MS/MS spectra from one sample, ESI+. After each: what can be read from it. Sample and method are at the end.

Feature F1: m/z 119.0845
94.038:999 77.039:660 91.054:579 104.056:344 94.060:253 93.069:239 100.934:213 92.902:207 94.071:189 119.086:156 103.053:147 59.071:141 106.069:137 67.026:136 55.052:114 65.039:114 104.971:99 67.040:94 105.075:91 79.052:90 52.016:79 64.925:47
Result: The ion is C9H11+. Much of the strong signal is not assigned to this ion. Elutes at 2.2 min.

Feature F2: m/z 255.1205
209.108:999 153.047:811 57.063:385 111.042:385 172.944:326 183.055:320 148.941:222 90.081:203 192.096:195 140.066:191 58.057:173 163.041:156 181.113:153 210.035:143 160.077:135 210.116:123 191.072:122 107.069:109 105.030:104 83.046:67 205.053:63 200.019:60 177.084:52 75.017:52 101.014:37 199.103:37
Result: Best ion formula, uncertain: C13H19O5+. This scan alone may not settle the call. Much of the strong signal is not assigned to this ion. Elutes at 2.0 min.

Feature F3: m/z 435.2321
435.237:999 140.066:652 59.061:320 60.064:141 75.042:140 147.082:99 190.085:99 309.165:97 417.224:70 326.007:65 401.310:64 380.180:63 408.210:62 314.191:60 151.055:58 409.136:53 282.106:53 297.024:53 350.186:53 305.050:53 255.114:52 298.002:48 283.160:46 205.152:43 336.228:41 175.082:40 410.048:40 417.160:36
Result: Precursor loses H2O to 417.224. By mass alone: 75.042 C3H7O2+, 59.061 C2H7N2+. Elutes at 2.1 min.

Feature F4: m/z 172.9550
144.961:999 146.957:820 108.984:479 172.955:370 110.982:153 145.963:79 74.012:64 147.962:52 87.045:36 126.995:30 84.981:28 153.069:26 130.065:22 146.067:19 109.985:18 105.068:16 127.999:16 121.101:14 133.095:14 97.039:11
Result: Reads as inorganic or metal-containing ion. Elutes at 2.2 min.

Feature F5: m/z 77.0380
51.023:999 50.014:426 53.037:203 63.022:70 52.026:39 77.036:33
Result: [M+H-H2O]+ of C6H6O; best candidate, uncertain: Phenol, Oc1ccccc1. Elutes at 1.9 min.
Candidates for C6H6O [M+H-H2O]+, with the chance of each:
- Phenol, Oc1ccccc1 (0.66)
- other (0.34)
Peak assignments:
- 51.023 C4H3+ loss of C2H2
- 63.022 C5H3+ loss of CH2

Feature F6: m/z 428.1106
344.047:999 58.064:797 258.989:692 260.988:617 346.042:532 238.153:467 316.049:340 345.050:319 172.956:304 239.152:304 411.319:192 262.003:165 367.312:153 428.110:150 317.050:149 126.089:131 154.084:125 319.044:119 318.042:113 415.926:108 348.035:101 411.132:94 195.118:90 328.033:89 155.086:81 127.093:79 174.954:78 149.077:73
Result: Likely formula C19H23Cl2N3O4 ([M+H]+, ion C19H24Cl2N3O4+). Likely class: Benzene and substituted derivatives. This scan alone may not settle the call. Elutes at 2.2 min.
Peak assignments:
- 58.064 C3H8N+
- 155.086 C12H11+
- 172.956 C7H3Cl2O+
- 195.118 C15H15+
- 238.153 C12H20N3O2+ loss of C7H4Cl2O2
- 239.152 C16H19N2+ loss of C3H5Cl2NO4
- 262.003 C10H10Cl2NO3+ loss of C9H14N2O
- 316.049 C14H16Cl2NO3+ loss of C5H8N2O
- 317.050 C18H15Cl2O+ loss of CH9N3O3
- 428.110 C19H24Cl2N3O4+ (precursor)

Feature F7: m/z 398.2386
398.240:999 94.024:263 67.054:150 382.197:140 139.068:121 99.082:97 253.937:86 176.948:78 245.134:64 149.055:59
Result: The ion is C21H33N3NaO3+. Another ion of the same compound would help confirm this. Elutes at 2.1 min.

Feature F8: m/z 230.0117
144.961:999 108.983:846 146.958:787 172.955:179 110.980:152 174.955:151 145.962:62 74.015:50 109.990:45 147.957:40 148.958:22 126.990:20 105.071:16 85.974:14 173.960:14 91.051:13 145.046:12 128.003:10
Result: Best ion formula, uncertain: C10H10Cl2NO+. Elutes at 1.8 min.
Peak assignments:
- 144.961 C6H3Cl2+ loss of C4H7NO
- 172.955 C7H3Cl2O+ loss of C3H7N

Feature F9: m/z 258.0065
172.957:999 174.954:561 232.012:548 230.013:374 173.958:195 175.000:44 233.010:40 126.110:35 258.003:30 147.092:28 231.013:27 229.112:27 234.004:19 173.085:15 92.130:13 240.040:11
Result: Best ion formula, uncertain: C11H10Cl2NO2+. Elutes at 1.8 min.
Candidates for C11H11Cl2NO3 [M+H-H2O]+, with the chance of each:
- 2-[(3,5-dichlorobenzoyl)amino]-2-methylpropanoic acid, CC(C)(NC(=O)c1cc(Cl)cc(Cl)c1)C(=O)O (0.08)
- 2-[(2,5-dichlorobenzoyl)amino]-2-methylpropanoic acid, CC(C)(NC(=O)c1cc(Cl)ccc1Cl)C(=O)O (0.05)
- 2-[(2,3-dichlorobenzoyl)amino]-2-methylpropanoic acid, CC(C)(NC(=O)c1cccc(Cl)c1Cl)C(=O)O (0.04)
- 2-[(2,6-dichlorobenzoyl)amino]-2-methylpropanoic acid, CC(C)(NC(=O)c1c(Cl)cccc1Cl)C(=O)O (0.04)
- other (0.79)
Peak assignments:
- 172.957 C7H3Cl2O+ loss of C4H7NO
- 230.013 C10H10Cl2NO+ loss of CO

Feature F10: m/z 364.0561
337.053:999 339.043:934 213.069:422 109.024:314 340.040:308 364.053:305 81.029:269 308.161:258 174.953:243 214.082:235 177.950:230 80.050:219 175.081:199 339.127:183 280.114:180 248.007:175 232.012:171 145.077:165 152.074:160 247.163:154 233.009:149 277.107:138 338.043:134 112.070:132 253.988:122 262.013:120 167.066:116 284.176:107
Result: Precursor loses C5H8O4 to 232.012. By mass alone: 80.050 C5H6N+. Elutes at 1.8 min.

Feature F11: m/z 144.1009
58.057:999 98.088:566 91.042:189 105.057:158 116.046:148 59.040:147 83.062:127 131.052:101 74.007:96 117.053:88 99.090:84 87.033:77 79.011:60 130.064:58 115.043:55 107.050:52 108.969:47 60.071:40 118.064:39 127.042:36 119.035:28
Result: Best ion formula, uncertain: C7H14NO2+. This scan alone may not settle the call. Much of the strong signal is not assigned to this ion. Elutes at 2.0 min.

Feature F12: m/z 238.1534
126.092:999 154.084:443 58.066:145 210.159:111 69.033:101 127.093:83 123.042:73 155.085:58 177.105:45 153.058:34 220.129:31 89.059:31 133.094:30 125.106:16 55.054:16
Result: Best ion formula, uncertain: C12H20N3O2+. Elutes at 2.2 min.
Peak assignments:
- 58.066 C3H8N+ loss of C9H12N2O2
- 69.033 C4H5O+ loss of C8H15N3O
- 126.092 C7H12NO+ loss of C5H8N2O
- 154.084 C8H12NO2+ loss of C4H8N2
- 210.159 C11H20N3O+ loss of CO

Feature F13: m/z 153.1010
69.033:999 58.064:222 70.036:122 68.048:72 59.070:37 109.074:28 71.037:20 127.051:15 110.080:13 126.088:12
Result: Likely formula C8H12N2O ([M+H]+, ion C8H13N2O+). Elutes at 2.2 min.
Peak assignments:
- 58.064 C3H8N+ loss of C5H5NO
- 68.048 C4H6N+ loss of C4H7NO
- 69.033 C4H5O+ loss of C4H8N2

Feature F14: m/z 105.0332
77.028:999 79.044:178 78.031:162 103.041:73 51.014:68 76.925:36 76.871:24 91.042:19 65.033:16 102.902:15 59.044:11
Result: Best ion formula, uncertain: C7H5O+. This scan alone may not settle the call. Much of the strong signal is not assigned to this ion. Elutes at 2.0 min.

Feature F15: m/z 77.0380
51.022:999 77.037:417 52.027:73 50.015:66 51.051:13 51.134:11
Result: Best ion formula, uncertain: C6H5+. Elutes at 1.9 min.
Peak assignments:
- 51.022 C4H3+ loss of C2H2
- 77.037 C6H5+ (precursor)

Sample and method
Species: Antarctic bacteria
Acquired on: Agilent QTOF
Study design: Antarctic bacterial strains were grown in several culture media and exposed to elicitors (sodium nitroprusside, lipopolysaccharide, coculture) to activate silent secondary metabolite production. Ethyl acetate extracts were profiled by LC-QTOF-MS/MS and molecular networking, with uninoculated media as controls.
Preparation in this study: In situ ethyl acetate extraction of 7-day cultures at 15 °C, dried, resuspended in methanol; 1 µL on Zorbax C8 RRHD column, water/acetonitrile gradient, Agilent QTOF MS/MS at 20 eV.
Sample metadata: treatment: sodium nitroprusside (SNP)
Title: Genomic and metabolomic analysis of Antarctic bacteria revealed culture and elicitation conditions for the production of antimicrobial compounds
Keywords: Metabolome, Antarctic, Bacteria
